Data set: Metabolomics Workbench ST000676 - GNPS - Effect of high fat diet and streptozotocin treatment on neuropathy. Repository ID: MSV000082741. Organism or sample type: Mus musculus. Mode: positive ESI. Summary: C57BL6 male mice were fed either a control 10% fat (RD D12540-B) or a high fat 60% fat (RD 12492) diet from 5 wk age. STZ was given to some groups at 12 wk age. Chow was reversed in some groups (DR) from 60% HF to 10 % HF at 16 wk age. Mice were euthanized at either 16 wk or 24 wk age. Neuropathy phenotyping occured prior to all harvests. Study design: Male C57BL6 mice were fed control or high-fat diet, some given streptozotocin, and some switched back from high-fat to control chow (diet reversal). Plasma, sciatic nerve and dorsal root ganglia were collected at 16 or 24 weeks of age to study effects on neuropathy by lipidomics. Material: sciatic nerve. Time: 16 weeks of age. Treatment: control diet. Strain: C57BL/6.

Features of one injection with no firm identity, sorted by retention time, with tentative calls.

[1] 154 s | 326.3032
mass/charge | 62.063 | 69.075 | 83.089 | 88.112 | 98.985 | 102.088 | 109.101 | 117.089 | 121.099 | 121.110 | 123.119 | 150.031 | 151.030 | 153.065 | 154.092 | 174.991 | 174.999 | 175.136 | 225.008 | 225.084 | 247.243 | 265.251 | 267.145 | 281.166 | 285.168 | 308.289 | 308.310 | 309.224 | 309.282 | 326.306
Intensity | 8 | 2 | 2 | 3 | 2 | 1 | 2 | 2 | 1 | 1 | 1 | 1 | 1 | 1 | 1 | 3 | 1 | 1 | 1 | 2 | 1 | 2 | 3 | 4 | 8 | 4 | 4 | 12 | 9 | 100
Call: The ion is C20H40NO2+.

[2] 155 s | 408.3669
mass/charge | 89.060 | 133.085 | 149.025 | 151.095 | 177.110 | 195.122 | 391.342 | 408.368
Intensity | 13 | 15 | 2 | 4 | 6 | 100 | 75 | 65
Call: Tentatively 2-[2-[2-(2-tetradecoxyethoxy)ethoxy]ethoxy]ethanol, CCCCCCCCCCCCCCOCCOCCOCCOCCO or a related isomer (C22H46O5, [M+NH4]+). Confidence 0.51.
Candidates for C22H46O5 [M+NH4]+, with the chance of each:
- 51% 2-[2-[2-(2-tetradecoxyethoxy)ethoxy]ethoxy]ethanol, CCCCCCCCCCCCCCOCCOCCOCCOCCO
- 49% not listed
Annotated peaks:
- 195.122 C8H19O5+
- 391.342 C22H47O5+ (NH3 lost)
- 408.368 C22H50NO5+ precursor

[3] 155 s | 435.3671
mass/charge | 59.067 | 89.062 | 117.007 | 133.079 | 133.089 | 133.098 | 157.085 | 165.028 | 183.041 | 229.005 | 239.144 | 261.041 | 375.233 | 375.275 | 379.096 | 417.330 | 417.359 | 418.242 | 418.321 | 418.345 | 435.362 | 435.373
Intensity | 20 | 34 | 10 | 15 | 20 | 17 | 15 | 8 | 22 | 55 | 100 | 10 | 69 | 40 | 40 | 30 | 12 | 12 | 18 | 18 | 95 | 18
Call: Best ion formula, uncertain: C24H51O6+.

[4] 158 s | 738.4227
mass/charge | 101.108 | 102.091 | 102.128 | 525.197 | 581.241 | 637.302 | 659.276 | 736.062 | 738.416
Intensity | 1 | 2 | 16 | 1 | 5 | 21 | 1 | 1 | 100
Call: By mass alone: 102.128 C6H16N+, 101.108 C5H13N2+.

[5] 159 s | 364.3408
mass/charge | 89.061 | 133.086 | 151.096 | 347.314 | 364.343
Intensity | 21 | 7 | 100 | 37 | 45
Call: Tentatively 2-[2-(2-tetradecoxyethoxy)ethoxy]ethanol, CCCCCCCCCCCCCCOCCOCCOCCO or a related isomer (C20H42O4, [M+NH4]+). Confidence 0.59.
Candidates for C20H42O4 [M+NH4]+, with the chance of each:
- 59% 2-[2-(2-tetradecoxyethoxy)ethoxy]ethanol, CCCCCCCCCCCCCCOCCOCCOCCO
- 41% not listed
Annotated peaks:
- 151.096 C6H15O4+
- 347.314 C20H43O4+ (NH3 lost)
- 364.343 C20H46NO4+ precursor

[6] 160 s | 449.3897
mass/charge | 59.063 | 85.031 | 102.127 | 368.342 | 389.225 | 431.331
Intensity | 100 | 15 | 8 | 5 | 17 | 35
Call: Best ion formula, uncertain: C24H53N2O5+. Another ion of the same compound would help confirm this.

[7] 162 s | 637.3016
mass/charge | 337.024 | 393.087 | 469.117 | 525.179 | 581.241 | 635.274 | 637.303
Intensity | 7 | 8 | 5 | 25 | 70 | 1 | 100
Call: Best ion formula, uncertain: C33H51O8P2+. Another ion of the same compound would help confirm this. Confidence 0.74.
Annotated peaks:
- 393.087 C15H23O8P2+
- 469.117 C21H27O8P2+ (C12H24 lost)
- 525.179 C25H35O8P2+ (C8H16 lost)
- 581.241 C29H43O8P2+ (C4H8 lost)
- 637.303 C33H51O8P2+ precursor

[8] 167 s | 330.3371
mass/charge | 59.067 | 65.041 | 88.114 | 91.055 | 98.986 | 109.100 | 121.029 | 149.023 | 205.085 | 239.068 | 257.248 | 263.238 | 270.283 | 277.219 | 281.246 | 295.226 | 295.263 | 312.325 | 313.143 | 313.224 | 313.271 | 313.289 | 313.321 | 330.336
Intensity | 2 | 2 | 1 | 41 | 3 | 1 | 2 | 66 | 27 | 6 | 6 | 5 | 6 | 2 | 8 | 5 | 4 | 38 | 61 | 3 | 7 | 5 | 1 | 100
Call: Best ion formula, uncertain: C20H44NO2+.

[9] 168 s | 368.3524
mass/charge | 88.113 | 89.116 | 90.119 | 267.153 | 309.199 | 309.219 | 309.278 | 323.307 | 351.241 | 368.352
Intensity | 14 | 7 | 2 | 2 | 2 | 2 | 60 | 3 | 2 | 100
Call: Neutral losses: C3H9N to 309.278. Formula candidates: C23H46NO2+ (score 0.55, explains 35%). If right, neutral C23H45NO2, [M+H]+. Under C23H46NO2+: main product ions: 309.278 C20H37O2+, 88.113 C5H14N+.

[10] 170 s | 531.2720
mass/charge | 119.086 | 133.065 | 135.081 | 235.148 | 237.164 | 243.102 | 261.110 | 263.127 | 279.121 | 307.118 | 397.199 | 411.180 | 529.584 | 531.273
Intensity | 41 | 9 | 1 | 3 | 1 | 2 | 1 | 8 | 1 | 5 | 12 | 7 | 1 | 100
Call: By mass alone: 119.086 C9H11+. Formula candidates: C33H39O6+ (score 0.27, explains 95%).

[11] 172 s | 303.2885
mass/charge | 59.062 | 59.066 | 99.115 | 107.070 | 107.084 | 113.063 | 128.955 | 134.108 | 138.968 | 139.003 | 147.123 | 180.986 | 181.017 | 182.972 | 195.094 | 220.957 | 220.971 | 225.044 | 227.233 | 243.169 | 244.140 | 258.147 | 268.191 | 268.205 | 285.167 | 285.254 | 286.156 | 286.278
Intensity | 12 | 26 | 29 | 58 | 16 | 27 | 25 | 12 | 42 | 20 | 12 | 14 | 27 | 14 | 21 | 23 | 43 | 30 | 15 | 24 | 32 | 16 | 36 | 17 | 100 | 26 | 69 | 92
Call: By mass alone: 107.070 C4H11O3+.

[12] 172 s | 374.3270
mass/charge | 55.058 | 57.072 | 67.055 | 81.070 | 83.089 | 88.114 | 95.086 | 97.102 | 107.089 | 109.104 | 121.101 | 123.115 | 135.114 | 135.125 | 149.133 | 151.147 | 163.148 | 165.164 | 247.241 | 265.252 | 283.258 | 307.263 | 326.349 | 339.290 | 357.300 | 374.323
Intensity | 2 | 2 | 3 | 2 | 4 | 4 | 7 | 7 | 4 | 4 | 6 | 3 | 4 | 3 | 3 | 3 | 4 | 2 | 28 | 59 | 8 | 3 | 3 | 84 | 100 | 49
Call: Probably MG 18:1, C21H40O4, as [M+NH4]+. Confidence 0.90.
Annotated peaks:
- 95.086 C7H11+
- 121.101 C9H13+
- 163.148 C12H19+
- 247.241 C18H31+ (C3H13NO4 lost)
- 265.252 C18H33O+ (C3H11NO3 lost)
- 339.290 C21H39O3+ (H2O + NH3 lost)
- 357.300 C21H41O4+ (NH3 lost)
- 374.323 C21H44NO4+ precursor

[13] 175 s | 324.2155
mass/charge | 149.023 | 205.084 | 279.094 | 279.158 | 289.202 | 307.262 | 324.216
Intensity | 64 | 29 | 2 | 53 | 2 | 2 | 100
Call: Best ion formula, uncertain: C18H30NO4+. This spectrum alone may not be enough to confirm it. Confidence 0.80.
Candidates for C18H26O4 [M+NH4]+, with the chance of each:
- 28% Dipentyl phthalate, CCCCCOC(=O)c1ccccc1C(=O)OCCCCC
- 72% not listed
Annotated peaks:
- 149.023 C8H5O3+ (C10H25NO lost)
- 279.158 C16H23O4+ (C2H7N lost)
- 324.216 C18H30NO4+ precursor

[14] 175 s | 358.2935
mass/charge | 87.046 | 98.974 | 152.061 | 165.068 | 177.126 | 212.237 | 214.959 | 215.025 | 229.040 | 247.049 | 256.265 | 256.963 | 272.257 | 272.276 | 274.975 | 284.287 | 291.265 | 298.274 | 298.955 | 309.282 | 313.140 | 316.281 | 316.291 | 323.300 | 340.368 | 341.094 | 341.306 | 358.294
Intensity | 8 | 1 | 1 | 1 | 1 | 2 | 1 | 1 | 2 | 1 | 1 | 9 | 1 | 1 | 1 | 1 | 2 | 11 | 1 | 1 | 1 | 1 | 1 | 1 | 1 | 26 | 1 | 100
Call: Best ion formula, uncertain: C20H40NO4+.

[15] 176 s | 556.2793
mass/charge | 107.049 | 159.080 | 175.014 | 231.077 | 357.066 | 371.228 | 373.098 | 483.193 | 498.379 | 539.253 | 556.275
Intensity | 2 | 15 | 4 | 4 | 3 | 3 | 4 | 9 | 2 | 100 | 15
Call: Neutral losses: NH3 to 539.253. Formula candidates: C30H39FN3O6+ (score 0.15, explains 93%); C30H42N3O5S+ (score 0.10, explains 93%).

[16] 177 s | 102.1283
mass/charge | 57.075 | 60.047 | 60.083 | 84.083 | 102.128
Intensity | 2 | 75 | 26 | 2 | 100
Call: Best ion formula, uncertain: C6H16N+.
